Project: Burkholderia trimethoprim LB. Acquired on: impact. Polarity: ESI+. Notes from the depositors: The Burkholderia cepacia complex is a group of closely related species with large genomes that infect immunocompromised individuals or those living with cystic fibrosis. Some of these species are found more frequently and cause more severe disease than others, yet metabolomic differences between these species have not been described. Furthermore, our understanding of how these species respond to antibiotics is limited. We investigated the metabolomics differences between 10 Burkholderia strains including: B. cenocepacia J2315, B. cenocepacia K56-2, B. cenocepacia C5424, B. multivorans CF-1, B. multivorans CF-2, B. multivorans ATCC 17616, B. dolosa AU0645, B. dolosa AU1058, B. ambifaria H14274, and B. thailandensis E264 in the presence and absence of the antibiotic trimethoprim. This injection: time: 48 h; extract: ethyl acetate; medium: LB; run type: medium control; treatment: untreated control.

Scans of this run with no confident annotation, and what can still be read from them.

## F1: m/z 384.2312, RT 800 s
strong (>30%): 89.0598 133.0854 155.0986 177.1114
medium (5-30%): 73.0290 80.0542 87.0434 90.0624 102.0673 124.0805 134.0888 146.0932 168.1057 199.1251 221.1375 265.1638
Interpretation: Low-mass fragments fit 89.0598 C4H9O2+, 87.0434 C4H7O2+, 73.0290 C3H5O2+.

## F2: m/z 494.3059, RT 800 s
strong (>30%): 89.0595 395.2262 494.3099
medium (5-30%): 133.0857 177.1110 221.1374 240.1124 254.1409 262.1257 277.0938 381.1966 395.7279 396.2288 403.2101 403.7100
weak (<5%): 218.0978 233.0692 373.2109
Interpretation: Low-mass fragments fit 133.0857 C6H13O3+, 89.0595 C4H9O2+.

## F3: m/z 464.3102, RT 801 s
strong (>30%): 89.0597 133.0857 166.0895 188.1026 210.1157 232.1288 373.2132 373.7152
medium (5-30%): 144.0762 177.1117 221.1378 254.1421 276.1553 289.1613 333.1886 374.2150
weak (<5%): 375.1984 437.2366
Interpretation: Low-mass fragments fit 144.0762 C5H10N3O2+, 133.0857 C6H13O3+, 89.0597 C4H9O2+.

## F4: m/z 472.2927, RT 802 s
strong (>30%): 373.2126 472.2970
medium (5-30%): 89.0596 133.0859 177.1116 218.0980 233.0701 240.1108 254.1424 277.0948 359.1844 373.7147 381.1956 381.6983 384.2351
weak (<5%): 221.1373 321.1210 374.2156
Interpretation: Low-mass fragments fit 133.0859 C6H13O3+, 89.0596 C4H9O2+.

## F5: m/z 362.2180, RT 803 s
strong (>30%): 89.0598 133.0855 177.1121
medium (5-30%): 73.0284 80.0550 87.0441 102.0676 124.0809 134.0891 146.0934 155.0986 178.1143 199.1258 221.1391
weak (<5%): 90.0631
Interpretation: Low-mass fragments fit 133.0855 C6H13O3+, 89.0598 C4H9O2+, 87.0441 C4H7O2+, 73.0284 C3H5O2+.

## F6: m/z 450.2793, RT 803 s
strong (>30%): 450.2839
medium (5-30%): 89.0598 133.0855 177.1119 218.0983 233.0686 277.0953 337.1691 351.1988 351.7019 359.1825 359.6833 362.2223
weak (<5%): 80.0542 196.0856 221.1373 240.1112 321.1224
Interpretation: Low-mass fragments fit 133.0855 C6H13O3+, 89.0598 C4H9O2+.

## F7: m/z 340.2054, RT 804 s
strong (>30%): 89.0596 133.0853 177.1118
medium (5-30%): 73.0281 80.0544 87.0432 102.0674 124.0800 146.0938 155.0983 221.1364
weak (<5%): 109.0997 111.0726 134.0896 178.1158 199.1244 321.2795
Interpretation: Low-mass fragments fit 89.0596 C4H9O2+, 73.0281 C3H5O2+.

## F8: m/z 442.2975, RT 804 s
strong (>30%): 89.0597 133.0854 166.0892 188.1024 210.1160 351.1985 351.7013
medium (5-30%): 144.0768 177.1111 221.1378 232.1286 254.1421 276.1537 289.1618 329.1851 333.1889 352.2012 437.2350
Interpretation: Low-mass fragments fit 144.0768 C5H10N3O2+, 133.0854 C6H13O3+, 89.0597 C4H9O2+.

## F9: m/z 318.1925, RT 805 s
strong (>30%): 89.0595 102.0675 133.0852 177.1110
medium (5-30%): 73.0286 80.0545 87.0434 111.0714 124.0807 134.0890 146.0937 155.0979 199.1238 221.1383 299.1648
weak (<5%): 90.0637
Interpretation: Low-mass fragments fit 89.0595 C4H9O2+, 87.0434 C4H7O2+, 73.0286 C3H5O2+.

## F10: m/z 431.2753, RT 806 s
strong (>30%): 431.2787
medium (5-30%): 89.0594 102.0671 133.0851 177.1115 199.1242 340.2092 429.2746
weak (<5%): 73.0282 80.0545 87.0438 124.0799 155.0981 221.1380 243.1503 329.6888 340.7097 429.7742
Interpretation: Low-mass fragments fit 89.0594 C4H9O2+, 87.0438 C4H7O2+, 73.0282 C3H5O2+.

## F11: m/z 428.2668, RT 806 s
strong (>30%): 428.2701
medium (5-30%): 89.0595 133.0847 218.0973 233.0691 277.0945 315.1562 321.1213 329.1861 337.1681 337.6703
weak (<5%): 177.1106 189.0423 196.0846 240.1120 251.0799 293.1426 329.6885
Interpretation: Low-mass fragments fit 89.0595 C4H9O2+.

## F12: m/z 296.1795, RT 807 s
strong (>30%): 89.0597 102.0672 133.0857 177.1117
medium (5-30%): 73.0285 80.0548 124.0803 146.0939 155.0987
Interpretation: Low-mass fragments fit 133.0857 C6H13O3+, 89.0597 C4H9O2+, 73.0285 C3H5O2+.

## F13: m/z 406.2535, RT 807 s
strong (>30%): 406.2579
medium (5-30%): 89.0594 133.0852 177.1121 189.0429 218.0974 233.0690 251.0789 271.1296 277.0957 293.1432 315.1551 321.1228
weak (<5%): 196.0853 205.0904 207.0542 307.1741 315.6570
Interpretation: Low-mass fragments fit 89.0594 C4H9O2+.

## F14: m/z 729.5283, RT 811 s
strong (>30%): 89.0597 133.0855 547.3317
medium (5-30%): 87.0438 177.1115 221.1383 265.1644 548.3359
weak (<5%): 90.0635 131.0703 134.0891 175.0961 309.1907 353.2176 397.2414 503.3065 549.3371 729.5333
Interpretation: Likely formula C37H76O13 ([M+H]+, ion C37H77O13+). Class: Organooxygen compounds. Estimated probability 0.83.
Peak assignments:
87.0438 C4H7O2+
89.0597 C4H9O2+
133.0855 C6H13O3+
177.1115 C8H17O4+
221.1383 C10H21O5+
265.1644 C12H25O6+
309.1907 C14H29O7+
547.3317 C24H51O13+
729.5333 C37H77O13+ precursor
Possible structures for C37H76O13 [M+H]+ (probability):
0.12 CCCCCCCCCCCC(C)OCCOCCOCCOCCOCCOCCOCCOCCOCCOCCOCCOCCO (in silico)
0.08 CCCCCCCCCCCCCOCCOCCOCCOCCOCCOCCOCCOCCOCCOCCOCCOCCO
0.04 CCCCCCCC(CCCCC)OCCOCCOCCOCCOCCOCCOCCOCCOCCOCCOCCOCCO
0.03 CCCCCCC(CCCCC)COCCOCCOCCOCCOCCOCCOCCOCCOCCOCCOCCOCCO
0.73 not listed

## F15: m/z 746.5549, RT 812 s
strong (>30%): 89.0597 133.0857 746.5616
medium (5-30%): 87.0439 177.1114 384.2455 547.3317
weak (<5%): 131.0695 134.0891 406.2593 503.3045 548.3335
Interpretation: Best ion formula, uncertain: C37H80NO13+. Class: Organooxygen compounds. Estimated probability 0.66.
Peak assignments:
87.0439 C4H7O2+
89.0597 C4H9O2+
131.0695 C6H11O3+
133.0857 C6H13O3+
177.1114 C8H17O4+
406.2593 C23H36NO5+
503.3045 C22H47O12+
547.3317 C24H51O13+
746.5616 C37H80NO13+ precursor
Possible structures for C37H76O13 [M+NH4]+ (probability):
0.16 CCCCCCCCCCCCCOCCOCCOCCOCCOCCOCCOCCOCCOCCOCCOCCOCCO
0.06 CCCCCCCCCCCC(C)OCCOCCOCCOCCOCCOCCOCCOCCOCCOCCOCCOCCO (in silico)
0.78 not listed

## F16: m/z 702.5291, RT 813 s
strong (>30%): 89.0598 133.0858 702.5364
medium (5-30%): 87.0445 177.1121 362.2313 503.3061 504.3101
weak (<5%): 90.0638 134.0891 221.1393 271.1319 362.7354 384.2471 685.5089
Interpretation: Best ion formula, uncertain: C35H76NO12+. Estimated probability 0.58.
Peak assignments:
87.0445 C4H7O2+
89.0598 C4H9O2+
133.0858 C6H13O3+
177.1121 C8H17O4+
362.2313 C21H32NO4+
503.3061 C22H47O12+
702.5364 C35H76NO12+ precursor
Possible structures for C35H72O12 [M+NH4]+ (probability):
0.41 CCCCCCCCCCCCCOCCOCCOCCOCCOCCOCCOCCOCCOCCOCCOCCO
0.59 not listed

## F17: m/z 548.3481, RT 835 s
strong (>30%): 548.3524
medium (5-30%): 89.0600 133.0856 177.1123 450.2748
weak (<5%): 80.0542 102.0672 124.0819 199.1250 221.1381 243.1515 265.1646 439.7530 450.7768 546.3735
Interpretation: Low-mass fragments fit 133.0856 C6H13O3+, 89.0600 C4H9O2+.

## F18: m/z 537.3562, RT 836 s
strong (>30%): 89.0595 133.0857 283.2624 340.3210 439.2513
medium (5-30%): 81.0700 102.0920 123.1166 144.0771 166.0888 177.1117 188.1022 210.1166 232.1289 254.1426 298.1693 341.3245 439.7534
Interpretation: Low-mass fragments fit 133.0857 C6H13O3+, 123.1166 C9H15+, 89.0595 C4H9O2+, 81.0700 C6H9+.

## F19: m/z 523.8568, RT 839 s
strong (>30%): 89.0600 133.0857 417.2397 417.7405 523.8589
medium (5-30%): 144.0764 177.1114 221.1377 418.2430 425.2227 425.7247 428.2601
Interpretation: Low-mass fragments fit 144.0764 C5H10N3O2+, 133.0857 C6H13O3+, 89.0600 C4H9O2+.

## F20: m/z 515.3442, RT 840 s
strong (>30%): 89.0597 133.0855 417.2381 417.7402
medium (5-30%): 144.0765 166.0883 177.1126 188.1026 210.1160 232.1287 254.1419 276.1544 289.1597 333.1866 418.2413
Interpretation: Low-mass fragments fit 144.0765 C5H10N3O2+, 133.0855 C6H13O3+, 89.0597 C4H9O2+.

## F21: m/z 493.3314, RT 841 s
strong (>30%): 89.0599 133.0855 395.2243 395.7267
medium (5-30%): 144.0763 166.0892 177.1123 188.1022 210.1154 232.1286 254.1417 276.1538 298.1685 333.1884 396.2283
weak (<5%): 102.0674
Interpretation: Low-mass fragments fit 144.0763 C5H10N3O2+, 133.0855 C6H13O3+, 89.0599 C4H9O2+.

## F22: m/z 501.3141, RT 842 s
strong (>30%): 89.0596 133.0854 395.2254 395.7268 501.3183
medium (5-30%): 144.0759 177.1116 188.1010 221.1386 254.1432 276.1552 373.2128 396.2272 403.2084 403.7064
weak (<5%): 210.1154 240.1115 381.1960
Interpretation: Low-mass fragments fit 144.0759 C5H10N3O2+, 89.0596 C4H9O2+.

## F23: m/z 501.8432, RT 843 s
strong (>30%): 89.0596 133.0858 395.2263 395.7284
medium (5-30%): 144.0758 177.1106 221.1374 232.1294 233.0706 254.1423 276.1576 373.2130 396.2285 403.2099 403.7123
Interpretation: Low-mass fragments fit 133.0858 C6H13O3+, 89.0596 C4H9O2+.

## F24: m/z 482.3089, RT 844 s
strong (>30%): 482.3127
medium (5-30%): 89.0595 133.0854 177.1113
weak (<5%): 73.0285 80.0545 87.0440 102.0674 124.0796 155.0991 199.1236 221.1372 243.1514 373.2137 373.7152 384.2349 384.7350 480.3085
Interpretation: Low-mass fragments fit 89.0595 C4H9O2+, 87.0440 C4H7O2+, 73.0285 C3H5O2+.

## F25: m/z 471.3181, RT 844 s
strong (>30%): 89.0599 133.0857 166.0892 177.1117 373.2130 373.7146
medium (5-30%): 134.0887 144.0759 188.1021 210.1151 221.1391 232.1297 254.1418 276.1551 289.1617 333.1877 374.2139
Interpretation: Low-mass fragments fit 144.0759 C5H10N3O2+, 133.0857 C6H13O3+, 89.0599 C4H9O2+.
